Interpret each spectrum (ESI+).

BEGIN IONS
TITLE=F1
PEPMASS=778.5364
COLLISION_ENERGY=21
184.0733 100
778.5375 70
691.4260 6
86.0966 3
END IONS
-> Likely formula C44H76NO8P ([M+H]+, ion C44H77NO8P+). RT = 399 s.
Peak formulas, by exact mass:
- 778.5375 = precursor
- 184.0733 = C5H15NO4P+

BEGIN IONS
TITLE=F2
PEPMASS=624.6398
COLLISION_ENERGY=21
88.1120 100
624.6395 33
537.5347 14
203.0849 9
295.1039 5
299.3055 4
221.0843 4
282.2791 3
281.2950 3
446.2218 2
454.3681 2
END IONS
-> Formula candidates: C39H82N3O2+, score 0.45. RT = 406 s

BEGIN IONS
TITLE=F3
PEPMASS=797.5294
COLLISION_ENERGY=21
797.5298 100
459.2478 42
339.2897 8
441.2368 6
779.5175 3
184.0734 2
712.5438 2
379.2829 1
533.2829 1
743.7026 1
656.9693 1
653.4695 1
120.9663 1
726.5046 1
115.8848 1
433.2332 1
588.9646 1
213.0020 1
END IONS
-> Best ion formula, uncertain: C42H79NaO10P+. RT = 398 s.
Peak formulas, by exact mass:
- 797.5298 = precursor
- 779.5175 = C42H77NaO9P+
- 459.2478 = C21H41NaO7P+
- 441.2368 = C21H39NaO6P+
- 339.2897 = C21H39O3+

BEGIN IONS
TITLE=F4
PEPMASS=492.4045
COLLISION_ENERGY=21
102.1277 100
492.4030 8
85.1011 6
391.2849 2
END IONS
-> Tentatively CCCCCCNC(=O)CCC(C)C1CCC2C3C(O)CC4CC(O)CCC4(C)C3CC(O)C12C (C30H53NO4, [M+H]+). RT = 398 s.
Candidates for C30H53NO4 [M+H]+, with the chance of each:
- CCCCCCNC(=O)CCC(C)C1CCC2C3C(O)CC4CC(O)CCC4(C)C3CC(O)C12C (0.51)
- CCCCCCNC(=O)CCC(C)C1CCC2C3C(O)C(O)C4CC(O)CCC4(C)C3CCC12C (in silico) (0.04)
- other (0.45)
Peak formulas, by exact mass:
- 492.4030 = precursor
- 102.1277 = C6H16N+
- 85.1011 = C6H13+

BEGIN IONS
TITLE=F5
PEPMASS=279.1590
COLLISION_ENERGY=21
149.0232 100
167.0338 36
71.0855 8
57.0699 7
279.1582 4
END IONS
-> Tentatively MEHP, CCCCC(CC)COC(=O)c1ccccc1C(=O)O (C16H22O4, [M+H]+). RT = 400 s.
Candidates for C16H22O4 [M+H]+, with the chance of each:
- MEHP, CCCCC(CC)COC(=O)c1ccccc1C(=O)O (0.67)
- Octyl hydrogen phthalate, CCCCCCCCOC(=O)c1ccccc1C(=O)O (0.04)
- other (0.29)
Peak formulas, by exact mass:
- 279.1582 = precursor
- 167.0338 = C8H7O4+
- 149.0232 = C8H5O3+
- 71.0855 = C5H11+
- 57.0699 = C4H9+

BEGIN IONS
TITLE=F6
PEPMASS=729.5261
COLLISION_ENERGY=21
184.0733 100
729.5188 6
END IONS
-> Likely the lipid PC 32:3 (C40H74NO8P, [M+H]+). The selected precursor is its M+1 isotope peak. RT = 407 s

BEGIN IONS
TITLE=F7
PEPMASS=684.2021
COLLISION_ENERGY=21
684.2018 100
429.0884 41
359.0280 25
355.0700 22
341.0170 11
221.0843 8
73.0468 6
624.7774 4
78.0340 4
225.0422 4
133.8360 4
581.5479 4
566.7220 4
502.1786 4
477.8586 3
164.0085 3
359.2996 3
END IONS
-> Likely siloxane background ion. RT = 400 s

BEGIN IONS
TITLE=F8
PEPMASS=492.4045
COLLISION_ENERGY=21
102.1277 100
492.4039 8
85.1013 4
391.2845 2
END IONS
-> Tentatively CCCCCCNC(=O)CCC(C)C1CCC2C3C(O)CC4CC(O)CCC4(C)C3CC(O)C12C (C30H53NO4, [M+H]+). RT = 406 s.
Candidates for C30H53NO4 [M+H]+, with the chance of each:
- CCCCCCNC(=O)CCC(C)C1CCC2C3C(O)CC4CC(O)CCC4(C)C3CC(O)C12C (0.51)
- CCCCCCNC(=O)CCC(C)C1CCC2C3C(O)C(O)C4CC(O)CCC4(C)C3CCC12C (in silico) (0.04)
- other (0.45)
Peak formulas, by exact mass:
- 492.4039 = precursor
- 102.1277 = C6H16N+
- 85.1013 = C6H13+

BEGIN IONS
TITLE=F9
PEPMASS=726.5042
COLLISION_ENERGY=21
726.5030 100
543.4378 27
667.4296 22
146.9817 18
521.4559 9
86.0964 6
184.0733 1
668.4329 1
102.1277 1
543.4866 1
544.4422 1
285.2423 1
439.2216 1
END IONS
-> Likely formula C38H74NO8P ([M+Na]+, ion C38H74NNaO8P+). RT = 402 s.
Peak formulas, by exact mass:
- 726.5030 = precursor
- 667.4296 = C35H65NaO8P+
- 543.4378 = C33H60NaO4+
- 521.4559 = C33H61O4+
- 146.9817 = C2H5NaO4P+
- 86.0964 = C5H12N+

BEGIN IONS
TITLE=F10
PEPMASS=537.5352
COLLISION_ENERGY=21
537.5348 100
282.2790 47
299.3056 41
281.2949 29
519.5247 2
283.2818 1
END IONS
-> Tentatively N-[2-(hexadecanoylamino)ethyl]hexadecanamide, CCCCCCCCCCCCCCCC(=O)NCCNC(=O)CCCCCCCCCCCCCCC or a related isomer (C34H68N2O2, [M+H]+). RT = 408 s.
Candidates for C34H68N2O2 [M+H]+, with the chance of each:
- N-[2-(hexadecanoylamino)ethyl]hexadecanamide, CCCCCCCCCCCCCCCC(=O)NCCNC(=O)CCCCCCCCCCCCCCC (0.39)
- other (0.61)
Peak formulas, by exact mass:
- 537.5348 = precursor
- 519.5247 = C34H67N2O+
- 299.3056 = C18H39N2O+
- 282.2790 = C18H36NO+
- 281.2949 = C18H37N2+

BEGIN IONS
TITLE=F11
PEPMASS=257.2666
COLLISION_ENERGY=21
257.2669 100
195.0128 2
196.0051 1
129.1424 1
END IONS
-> Best ion formula, uncertain: C16H34NO+. The selected precursor is its M+1 isotope peak. RT = 402 s

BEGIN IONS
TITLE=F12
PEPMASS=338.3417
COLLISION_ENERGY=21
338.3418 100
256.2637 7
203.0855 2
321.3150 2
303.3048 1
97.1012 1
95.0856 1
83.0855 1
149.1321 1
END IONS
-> Likely formula C22H43NO ([M+H]+, ion C22H44NO+). RT = 401 s.
Candidates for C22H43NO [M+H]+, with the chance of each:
- N-cyclohexylhexadecanamide, CCCCCCCCCCCCCCCC(=O)NC1CCCCC1 (0.11)
- other (0.89)
Peak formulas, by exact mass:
- 338.3418 = precursor
- 321.3150 = C22H41O+
- 303.3048 = C22H39+
- 256.2637 = C16H34NO+
- 149.1321 = C11H17+
- 97.1012 = C7H13+
- 95.0856 = C7H11+
- 83.0855 = C6H11+

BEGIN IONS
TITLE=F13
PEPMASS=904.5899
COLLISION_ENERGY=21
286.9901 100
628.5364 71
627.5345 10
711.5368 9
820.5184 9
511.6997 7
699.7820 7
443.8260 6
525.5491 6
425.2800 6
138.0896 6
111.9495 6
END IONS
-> Best ion formula, uncertain: C47H87NO13P+. RT = 398 s.
Peak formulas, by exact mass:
- 627.5345 = C41H71O4+

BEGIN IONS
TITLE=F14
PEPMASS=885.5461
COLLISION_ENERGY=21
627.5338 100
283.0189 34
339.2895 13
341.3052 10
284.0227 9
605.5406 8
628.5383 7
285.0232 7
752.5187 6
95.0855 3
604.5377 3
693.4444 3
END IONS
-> A weak lead: PI 36:2, C45H83O13P, [M+Na]+. RT = 403 s.
Peak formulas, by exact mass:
- 341.3052 = C21H41O3+
- 339.2895 = C21H39O3+
- 283.0189 = C6H13NaO9P+

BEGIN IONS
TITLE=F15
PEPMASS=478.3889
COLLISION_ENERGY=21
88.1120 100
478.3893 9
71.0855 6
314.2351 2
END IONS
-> Best ion formula, uncertain: C29H52NO4+. RT = 404 s.
Peak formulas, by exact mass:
- 478.3893 = precursor
- 88.1120 = C5H14N+
- 71.0855 = C5H11+

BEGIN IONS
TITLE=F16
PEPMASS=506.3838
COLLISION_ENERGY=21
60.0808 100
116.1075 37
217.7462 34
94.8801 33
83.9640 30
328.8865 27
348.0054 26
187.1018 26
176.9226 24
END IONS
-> Best ion formula, uncertain: C30H52NO5+. Much of the strong signal is not assigned to this ion. RT = 398 s

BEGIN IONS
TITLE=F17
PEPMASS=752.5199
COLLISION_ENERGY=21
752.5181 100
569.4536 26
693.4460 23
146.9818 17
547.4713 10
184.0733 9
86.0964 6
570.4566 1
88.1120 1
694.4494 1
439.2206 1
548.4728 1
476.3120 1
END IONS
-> Likely formula C40H76NO8P ([M+Na]+, ion C40H76NNaO8P+). RT = 402 s.
Peak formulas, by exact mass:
- 752.5181 = precursor
- 693.4460 = C37H67NaO8P+
- 547.4713 = C35H63O4+
- 146.9818 = C2H5NaO4P+
- 88.1120 = C5H14N+
- 86.0964 = C5H12N+

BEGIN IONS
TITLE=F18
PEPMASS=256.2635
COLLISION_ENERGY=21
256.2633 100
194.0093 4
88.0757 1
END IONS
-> Ion formula C16H34NO+; adduct and structure open. This scan alone may not settle the call. RT = 407 s

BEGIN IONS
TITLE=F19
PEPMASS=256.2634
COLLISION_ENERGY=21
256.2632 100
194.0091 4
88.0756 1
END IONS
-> Ion formula C16H34NO+; adduct and structure open. This scan alone may not settle the call. RT = 399 s

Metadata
Organism or sample type: Homo sapiens; human cytomegalovirus
Acquired on: Thermo Orbitrap Exploris 240
Preparation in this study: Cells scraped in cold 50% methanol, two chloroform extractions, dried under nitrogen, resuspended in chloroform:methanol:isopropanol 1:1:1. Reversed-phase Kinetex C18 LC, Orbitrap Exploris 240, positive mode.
This injection: strain: primary human foreskin fibroblasts (HFF); time: 72 hours post infection; treatment: HCMV infection with phosphonoacetic acid; method: positive mode, reversed phase C18; material: cultured primary fibroblast cells; dose: 100 ug/mL
Dataset: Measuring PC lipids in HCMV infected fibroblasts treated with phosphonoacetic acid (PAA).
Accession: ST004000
